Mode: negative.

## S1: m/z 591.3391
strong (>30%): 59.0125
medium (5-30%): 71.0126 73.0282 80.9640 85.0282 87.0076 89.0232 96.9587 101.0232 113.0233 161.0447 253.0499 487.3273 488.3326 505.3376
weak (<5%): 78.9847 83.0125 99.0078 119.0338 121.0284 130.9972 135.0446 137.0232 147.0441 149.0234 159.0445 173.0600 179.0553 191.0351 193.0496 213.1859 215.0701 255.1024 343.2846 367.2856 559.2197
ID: Candidate ion formulas, none certain: C30H47N4O8-, score 0.11. Energy setting: 27.5.

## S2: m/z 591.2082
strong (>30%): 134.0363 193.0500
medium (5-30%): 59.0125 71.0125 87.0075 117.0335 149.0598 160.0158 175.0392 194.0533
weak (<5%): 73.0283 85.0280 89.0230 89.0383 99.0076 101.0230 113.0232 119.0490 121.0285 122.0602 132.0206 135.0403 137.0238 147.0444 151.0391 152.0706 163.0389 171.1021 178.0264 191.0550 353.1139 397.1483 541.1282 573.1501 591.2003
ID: No annotation. Energy setting: 27.5.

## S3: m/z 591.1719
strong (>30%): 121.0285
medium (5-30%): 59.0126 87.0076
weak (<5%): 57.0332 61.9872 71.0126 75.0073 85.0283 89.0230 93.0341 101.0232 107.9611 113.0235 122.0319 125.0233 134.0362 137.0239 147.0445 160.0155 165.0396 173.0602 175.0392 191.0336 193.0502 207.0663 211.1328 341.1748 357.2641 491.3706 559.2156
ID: Ion C28H31O14-, likely [M-H]- of C28H32O14; structure open. Energy setting: 27.5.
Peaks:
  m/z 121.0285 C7H5O2-
  m/z 175.0392 C10H7O3-

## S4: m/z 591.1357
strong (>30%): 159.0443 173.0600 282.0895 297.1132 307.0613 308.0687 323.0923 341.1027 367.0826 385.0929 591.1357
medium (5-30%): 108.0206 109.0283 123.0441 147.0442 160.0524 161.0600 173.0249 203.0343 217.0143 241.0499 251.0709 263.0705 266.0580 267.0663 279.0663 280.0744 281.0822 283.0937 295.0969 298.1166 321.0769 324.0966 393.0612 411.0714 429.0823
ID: Tentative composition C27H27O15-. Energy setting: 27.5.
Peaks:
  m/z 147.0442 C9H7O2-
  m/z 159.0443 C10H7O2-
  m/z 160.0524 C10H8O2-•
  m/z 161.0600 C10H9O2-
  m/z 173.0600 C11H9O2-
  m/z 203.0343 C11H7O4-
  m/z 241.0499 C14H9O4-
  m/z 251.0709 C16H11O3-
  m/z 263.0705 C17H11O3-
  m/z 266.0580 C16H10O4-•
  m/z 267.0663 C16H11O4-
  m/z 279.0663 C17H11O4-
  m/z 280.0744 C17H12O4-•
  m/z 281.0822 C17H13O4-
  m/z 282.0895 C17H14O4-•
  m/z 295.0969 C18H15O4-
  m/z 297.1132 C18H17O4-
  m/z 307.0613 C18H11O5-
  m/z 308.0687 C18H12O5-•
  m/z 321.0769 C19H13O5-
  m/z 323.0923 C19H15O5-
  m/z 341.1027 C19H17O6-
  m/z 367.0826 C20H15O7-
  m/z 385.0929 C20H17O8-
  m/z 393.0612 C21H13O8-
  m/z 411.0714 C21H15O9-
  m/z 429.0823 C21H17O10-
  m/z 591.1357 C27H27O15- precursor

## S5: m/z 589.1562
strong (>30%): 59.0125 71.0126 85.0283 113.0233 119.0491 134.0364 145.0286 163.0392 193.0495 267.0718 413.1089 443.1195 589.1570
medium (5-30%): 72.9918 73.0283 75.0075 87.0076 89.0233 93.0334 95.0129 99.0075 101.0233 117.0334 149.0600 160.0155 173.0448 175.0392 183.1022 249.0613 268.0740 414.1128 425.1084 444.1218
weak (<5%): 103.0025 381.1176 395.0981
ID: Candidate ion formulas, none certain: C29H25N4O10-, score 0.11. Energy setting: 27.5.

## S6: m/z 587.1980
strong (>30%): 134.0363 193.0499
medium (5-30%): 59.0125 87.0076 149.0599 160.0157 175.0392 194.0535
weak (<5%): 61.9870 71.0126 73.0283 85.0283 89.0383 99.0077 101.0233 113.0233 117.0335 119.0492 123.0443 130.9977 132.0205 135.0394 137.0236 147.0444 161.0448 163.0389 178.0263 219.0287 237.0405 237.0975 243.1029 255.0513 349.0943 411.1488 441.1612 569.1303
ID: Ion C26H35O15-, likely [M-H]- of C26H36O15; structure open. Energy setting: 27.5.
Peaks:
  m/z 134.0363 C8H6O2-•
  m/z 149.0599 C9H9O2-
  m/z 175.0392 C10H7O3-
  m/z 193.0499 C10H9O4-

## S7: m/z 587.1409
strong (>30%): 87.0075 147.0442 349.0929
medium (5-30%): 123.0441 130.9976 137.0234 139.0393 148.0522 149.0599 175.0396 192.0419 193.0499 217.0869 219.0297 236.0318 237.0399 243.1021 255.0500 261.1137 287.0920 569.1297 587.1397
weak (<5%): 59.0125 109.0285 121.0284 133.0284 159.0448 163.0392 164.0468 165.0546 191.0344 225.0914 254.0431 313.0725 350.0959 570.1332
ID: Ion C28H27O14-, likely [M-H]- of C28H28O14; structure open. Energy setting: 27.5.
Peaks:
  m/z 130.9976 C4H3O5-
  m/z 137.0234 C7H5O3-
  m/z 139.0393 C7H7O3-
  m/z 147.0442 C9H7O2-
  m/z 148.0522 C9H8O2-•
  m/z 149.0599 C9H9O2-
  m/z 163.0392 C9H7O3-
  m/z 175.0396 C10H7O3-
  m/z 192.0419 C10H8O4-•
  m/z 193.0499 C10H9O4-
  m/z 217.0869 C13H13O3-
  m/z 219.0297 C11H7O5-
  m/z 237.0399 C11H9O6-
  m/z 243.1021 C15H15O3-
  m/z 255.0500 C11H11O7-
  m/z 261.1137 C15H17O4-
  m/z 287.0920 C16H15O5-
  m/z 349.0929 C17H17O8-
  m/z 569.1297 C28H25O13- (loss of H2O)
  m/z 587.1397 C28H27O14- precursor

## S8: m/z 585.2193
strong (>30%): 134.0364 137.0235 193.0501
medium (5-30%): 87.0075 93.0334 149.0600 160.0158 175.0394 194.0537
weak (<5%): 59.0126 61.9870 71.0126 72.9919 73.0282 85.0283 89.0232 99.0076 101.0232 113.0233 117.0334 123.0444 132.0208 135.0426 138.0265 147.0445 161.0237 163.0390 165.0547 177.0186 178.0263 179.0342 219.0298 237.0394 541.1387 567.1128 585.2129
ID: Candidate ion formulas, none certain: C28H33N4O10-, score 0.08. Energy setting: 27.5.

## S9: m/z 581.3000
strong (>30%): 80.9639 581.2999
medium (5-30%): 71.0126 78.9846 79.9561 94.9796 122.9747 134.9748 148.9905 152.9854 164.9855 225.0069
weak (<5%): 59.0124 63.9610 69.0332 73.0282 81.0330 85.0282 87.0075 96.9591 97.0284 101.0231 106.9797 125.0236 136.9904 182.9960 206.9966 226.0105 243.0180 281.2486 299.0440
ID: Tentative composition C27H49O11S-. The call may need more than this one scan. Energy setting: 27.5.

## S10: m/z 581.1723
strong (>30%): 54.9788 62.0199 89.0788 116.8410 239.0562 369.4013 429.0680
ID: Tentative composition C23H33O17-. Much of the strong signal is not assigned to this ion. Energy setting: 27.5.

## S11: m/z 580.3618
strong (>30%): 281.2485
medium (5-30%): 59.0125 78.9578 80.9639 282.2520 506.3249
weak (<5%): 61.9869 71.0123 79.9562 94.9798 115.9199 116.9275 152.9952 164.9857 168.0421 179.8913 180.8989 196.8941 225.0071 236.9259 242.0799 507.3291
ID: A weak lead: LPC 18:1, C26H52NO7P, [M+CH3COO]-. The call may need more than this one scan. Energy setting: 27.5.
Peaks:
  m/z 281.2485 C18H33O2-
  m/z 506.3249 C25H49NO7P- (loss of C3H6O2)

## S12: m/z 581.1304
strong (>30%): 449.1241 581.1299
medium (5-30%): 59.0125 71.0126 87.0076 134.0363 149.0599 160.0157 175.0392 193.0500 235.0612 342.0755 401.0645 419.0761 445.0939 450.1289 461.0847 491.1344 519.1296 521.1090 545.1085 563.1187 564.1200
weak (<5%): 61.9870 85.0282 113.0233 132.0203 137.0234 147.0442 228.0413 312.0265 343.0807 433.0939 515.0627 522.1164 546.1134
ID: Neutral losses: 2 H2O to 545.1085, C2H4O2 to 521.1090. Candidate ion formulas, none certain: C30H21N4O9-, score 0.08. Energy setting: 27.5.

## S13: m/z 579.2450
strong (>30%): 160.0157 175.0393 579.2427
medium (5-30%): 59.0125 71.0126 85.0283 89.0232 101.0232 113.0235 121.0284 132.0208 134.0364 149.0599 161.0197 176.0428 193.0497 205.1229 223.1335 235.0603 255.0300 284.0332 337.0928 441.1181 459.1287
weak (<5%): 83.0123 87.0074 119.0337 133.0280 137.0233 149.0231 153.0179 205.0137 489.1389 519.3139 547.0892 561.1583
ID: Candidate ion formulas, none certain: C30H35N4O8-, score 0.09. Energy setting: 27.5.

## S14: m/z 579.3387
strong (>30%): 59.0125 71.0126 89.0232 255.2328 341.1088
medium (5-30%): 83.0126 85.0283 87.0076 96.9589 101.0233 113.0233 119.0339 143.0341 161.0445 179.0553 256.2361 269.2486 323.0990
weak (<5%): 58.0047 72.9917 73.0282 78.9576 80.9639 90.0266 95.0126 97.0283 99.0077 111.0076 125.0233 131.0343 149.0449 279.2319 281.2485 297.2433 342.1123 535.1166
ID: Neutral losses: C12H20O10 to 255.2328. Candidate ion formulas, none certain: C29H47N4O8-, score 0.09. Energy setting: 27.5.

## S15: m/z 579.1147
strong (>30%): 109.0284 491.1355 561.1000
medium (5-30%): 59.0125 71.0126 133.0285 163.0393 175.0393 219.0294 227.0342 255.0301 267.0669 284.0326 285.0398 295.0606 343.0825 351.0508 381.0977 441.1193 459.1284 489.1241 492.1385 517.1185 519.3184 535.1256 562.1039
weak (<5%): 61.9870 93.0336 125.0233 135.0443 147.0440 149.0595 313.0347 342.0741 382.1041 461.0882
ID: Ion formula C29H23O13-; adduct and structure open. Energy setting: 27.5.
Peaks:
  m/z 93.0336 C6H5O-
  m/z 133.0285 C8H5O2-
  m/z 135.0443 C8H7O2-
  m/z 163.0393 C9H7O3-
  m/z 175.0393 C10H7O3-
  m/z 219.0294 C11H7O5-
  m/z 227.0342 C13H7O4-
  m/z 267.0669 C16H11O4-
  m/z 284.0326 C15H8O6-•
  m/z 285.0398 C15H9O6-
  m/z 295.0606 C17H11O5-
  m/z 313.0347 C16H9O7-
  m/z 343.0825 C18H15O7-
  m/z 351.0508 C19H11O7-
  m/z 381.0977 C21H17O7-
  m/z 461.0882 C25H17O9-
  m/z 491.1355 C27H23O9- (loss of C2O4)
  m/z 535.1256 C28H23O11- (loss of CO2)

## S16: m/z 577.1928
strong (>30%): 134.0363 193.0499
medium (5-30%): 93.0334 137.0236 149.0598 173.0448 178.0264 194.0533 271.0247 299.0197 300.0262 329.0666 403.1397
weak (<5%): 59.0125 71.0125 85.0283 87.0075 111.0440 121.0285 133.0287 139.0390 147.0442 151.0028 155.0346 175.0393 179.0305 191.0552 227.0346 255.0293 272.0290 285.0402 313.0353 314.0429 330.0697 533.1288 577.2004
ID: Tentative composition C28H33O13-. Energy setting: 27.5.
Peaks:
  m/z 134.0363 C8H6O2-•
  m/z 137.0236 C7H5O3-
  m/z 149.0598 C9H9O2-
  m/z 173.0448 C7H9O5-
  m/z 178.0264 C9H6O4-•
  m/z 193.0499 C10H9O4-
  m/z 329.0666 C17H13O7-
  m/z 403.1397 C21H23O8-
